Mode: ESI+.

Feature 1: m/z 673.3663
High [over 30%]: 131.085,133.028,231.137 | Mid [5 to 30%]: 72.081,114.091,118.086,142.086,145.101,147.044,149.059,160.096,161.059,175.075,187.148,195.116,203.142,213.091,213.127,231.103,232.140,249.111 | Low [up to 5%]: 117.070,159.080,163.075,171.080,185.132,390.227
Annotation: Candidate ion formulas, none certain: C36H53N2O10+ (score 0.20, explains 97%). Fragments with one fitting formula: 145.101 C11H13+, 131.085 C10H11+, 118.086 C5H12NO2+, 114.091 C6H12NO+, 72.081 C4H10N+. Eluted at 8.8 min.

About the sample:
Organisms in the study include: Bacteria, Fungi
Acquired on: Q Exactive Plus
Material: building material coupon swab
Setting: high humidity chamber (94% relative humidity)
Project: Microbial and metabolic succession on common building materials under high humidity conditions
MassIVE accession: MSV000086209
